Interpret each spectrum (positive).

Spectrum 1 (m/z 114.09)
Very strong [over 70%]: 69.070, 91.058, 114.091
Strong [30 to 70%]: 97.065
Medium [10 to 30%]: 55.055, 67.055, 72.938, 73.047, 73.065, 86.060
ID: By mass alone: 97.065 C6H9O+, 86.060 C4H8NO+, 73.065 C4H9O+, 69.070 C5H9+, 67.055 C5H7+. Elutes at 1.8 min.

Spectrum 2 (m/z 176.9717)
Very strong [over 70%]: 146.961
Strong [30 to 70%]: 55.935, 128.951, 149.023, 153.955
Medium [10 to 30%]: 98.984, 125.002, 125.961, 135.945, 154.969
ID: Likely inorganic or metal-containing ion. Elutes at 1.8 min.

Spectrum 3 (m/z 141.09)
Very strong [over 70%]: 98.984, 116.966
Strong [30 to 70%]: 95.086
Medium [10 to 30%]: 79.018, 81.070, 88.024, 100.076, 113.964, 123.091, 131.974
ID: By mass alone: 100.076 C5H10NO+, 95.086 C7H11+, 81.070 C6H9+. Elutes at 1.8 min.

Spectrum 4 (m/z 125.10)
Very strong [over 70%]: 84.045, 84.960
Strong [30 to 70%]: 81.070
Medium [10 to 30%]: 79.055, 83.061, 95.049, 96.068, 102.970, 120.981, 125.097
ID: Unknown. Elutes at 1.8 min.

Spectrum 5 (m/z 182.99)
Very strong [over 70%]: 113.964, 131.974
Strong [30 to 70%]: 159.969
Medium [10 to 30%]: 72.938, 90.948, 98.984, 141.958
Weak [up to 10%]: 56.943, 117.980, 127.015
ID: Likely inorganic or metal-containing ion. Elutes at 1.8 min.

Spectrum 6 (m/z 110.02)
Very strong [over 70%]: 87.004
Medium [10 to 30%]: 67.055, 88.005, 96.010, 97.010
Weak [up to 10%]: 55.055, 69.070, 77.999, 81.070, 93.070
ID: No annotation. Elutes at 1.8 min.

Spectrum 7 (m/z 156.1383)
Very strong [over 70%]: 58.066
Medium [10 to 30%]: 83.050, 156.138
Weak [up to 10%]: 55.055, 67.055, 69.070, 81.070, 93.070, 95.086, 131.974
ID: By mass alone: 95.086 C7H11+, 83.050 C5H7O+, 81.070 C6H9+, 69.070 C5H9+, 58.066 C3H8N+. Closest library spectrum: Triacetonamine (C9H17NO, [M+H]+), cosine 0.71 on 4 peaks; too weak to name it. Elutes at 1.8 min.

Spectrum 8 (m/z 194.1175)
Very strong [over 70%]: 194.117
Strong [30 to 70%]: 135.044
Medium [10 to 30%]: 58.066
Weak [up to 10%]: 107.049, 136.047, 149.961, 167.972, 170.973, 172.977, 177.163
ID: By mass alone: 58.066 C3H8N+. Elutes at 1.8 min.

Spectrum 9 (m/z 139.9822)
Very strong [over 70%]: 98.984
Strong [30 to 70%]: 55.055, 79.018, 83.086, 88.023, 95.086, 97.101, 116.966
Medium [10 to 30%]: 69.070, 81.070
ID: No confident match or formula. Elutes at 1.8 min.

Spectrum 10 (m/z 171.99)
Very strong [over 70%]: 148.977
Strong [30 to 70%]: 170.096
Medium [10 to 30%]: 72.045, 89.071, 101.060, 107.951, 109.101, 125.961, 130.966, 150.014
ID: Reads as iron adduct ion (FeC2H9N2O2Na+). Elutes at 1.9 min.

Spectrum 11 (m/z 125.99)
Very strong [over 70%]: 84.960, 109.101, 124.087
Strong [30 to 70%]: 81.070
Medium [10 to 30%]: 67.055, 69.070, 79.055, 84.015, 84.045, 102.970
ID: Unassigned. Elutes at 1.9 min.

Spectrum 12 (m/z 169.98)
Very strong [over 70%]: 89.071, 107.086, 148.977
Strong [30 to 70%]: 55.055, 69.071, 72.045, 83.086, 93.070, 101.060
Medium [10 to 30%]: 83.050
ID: Unassigned. Elutes at 1.9 min.

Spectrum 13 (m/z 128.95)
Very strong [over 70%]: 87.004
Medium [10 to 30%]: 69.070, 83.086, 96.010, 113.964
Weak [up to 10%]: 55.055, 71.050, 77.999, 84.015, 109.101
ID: Unknown. Elutes at 1.9 min.

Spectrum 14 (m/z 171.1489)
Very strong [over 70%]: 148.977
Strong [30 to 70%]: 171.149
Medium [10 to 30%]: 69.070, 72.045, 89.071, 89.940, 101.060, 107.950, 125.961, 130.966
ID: By mass alone: 89.071 C3H9N2O+, 72.045 C3H6NO+, 69.070 C5H9+. Elutes at 1.9 min.

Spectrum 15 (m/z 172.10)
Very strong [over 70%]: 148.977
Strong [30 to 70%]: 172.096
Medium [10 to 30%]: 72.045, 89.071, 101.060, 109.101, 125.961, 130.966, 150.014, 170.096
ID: By mass alone: 109.101 C8H13+. Elutes at 1.9 min.

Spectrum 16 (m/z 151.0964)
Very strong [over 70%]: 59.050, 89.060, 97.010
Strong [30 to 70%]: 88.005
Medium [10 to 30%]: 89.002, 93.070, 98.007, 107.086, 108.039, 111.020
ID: By mass alone: 89.060 C4H9O2+, 59.050 C3H7O+. Elutes at 1.9 min.

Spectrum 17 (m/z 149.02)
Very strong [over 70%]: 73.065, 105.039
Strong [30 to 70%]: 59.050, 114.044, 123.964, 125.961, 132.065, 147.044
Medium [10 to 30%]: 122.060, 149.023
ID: Unassigned. Elutes at 1.9 min.

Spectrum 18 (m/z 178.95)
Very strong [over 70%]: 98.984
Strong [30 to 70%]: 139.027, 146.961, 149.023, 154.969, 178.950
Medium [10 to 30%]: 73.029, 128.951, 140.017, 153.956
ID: Likely inorganic or metal-containing ion. Elutes at 2.0 min.

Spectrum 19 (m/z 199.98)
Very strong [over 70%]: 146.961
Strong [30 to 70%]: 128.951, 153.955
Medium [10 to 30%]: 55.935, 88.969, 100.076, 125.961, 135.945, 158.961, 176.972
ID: Likely inorganic or metal-containing ion. Elutes at 2.0 min.

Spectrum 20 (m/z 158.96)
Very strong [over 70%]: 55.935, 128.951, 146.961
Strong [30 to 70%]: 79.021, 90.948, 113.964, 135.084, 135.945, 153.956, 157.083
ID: No annotation. Elutes at 2.0 min.

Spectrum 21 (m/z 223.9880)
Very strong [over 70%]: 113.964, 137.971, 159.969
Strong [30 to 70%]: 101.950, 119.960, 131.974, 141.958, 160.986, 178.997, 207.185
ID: Likely inorganic or metal-containing ion. Elutes at 2.0 min.

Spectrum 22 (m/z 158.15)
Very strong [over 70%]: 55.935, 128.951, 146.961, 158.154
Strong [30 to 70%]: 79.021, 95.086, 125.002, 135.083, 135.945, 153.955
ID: No confident match or formula. Elutes at 2.0 min.

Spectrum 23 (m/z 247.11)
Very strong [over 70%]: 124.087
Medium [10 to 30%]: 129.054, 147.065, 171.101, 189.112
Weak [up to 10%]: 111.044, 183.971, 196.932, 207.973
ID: By mass alone: 111.044 C6H7O2+. Elutes at 2.1 min.

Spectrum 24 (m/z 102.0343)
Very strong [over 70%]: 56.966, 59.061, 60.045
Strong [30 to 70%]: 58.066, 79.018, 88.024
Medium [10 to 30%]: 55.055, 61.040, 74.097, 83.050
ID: No annotation. Elutes at 2.1 min.

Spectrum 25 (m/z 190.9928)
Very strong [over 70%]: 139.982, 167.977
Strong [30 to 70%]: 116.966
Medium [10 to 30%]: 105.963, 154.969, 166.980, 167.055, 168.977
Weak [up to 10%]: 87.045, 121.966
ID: Likely inorganic or metal-containing ion. Elutes at 2.1 min.

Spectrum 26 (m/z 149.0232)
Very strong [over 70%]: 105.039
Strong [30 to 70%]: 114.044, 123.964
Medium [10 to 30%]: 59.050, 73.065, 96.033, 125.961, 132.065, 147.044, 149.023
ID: No annotation. Elutes at 2.1 min.

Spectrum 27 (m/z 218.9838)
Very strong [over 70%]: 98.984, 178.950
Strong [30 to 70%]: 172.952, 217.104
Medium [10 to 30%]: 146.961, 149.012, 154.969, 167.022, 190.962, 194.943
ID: Likely inorganic or metal-containing ion. Elutes at 2.1 min.

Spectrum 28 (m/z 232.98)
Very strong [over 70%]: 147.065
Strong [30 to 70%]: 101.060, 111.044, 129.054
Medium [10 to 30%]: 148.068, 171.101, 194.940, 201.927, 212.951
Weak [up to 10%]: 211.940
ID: No annotation. Elutes at 2.2 min.

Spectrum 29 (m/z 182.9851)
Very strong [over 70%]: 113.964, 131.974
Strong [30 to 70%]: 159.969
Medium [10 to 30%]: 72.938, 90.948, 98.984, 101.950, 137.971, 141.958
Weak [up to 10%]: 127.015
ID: Likely inorganic or metal-containing ion. Elutes at 2.2 min.

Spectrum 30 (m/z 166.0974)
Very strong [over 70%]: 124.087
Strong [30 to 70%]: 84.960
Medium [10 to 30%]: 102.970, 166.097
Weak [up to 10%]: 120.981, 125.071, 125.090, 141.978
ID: By mass alone: 125.071 C6H9N2O+, 124.087 C6H10N3+. Elutes at 2.3 min.

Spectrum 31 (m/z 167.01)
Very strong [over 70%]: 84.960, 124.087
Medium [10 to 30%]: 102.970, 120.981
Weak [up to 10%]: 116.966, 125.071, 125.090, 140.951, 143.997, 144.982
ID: Reads as calcium adduct ion (CaC5H7N2O2+). Elutes at 2.3 min.

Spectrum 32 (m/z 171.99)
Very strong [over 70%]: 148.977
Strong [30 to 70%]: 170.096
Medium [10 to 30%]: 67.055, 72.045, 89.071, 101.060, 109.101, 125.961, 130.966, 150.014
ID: Reads as iron adduct ion (FeC2H9N2O2Na+). Elutes at 2.3 min.

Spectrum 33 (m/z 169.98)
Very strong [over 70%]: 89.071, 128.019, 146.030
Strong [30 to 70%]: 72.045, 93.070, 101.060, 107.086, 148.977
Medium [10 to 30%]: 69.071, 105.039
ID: Unassigned. Elutes at 2.3 min.

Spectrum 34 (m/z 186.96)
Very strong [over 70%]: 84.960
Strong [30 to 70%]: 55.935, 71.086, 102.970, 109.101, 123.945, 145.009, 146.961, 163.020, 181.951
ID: Not annotated. Elutes at 2.3 min.

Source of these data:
Organism or sample type: Streptomyces griseoflavus
Instrument: Q Exactive
Preparation in this study: LC-purified hormaomycin analysed on a Q Exactive mass spectrometer.
Material: hormaomycin (LC purified)
Method: Q Exactive
Run type: standard
Strain: W384
Project: hormaomycin (Streptomyces griseoflavus W384)
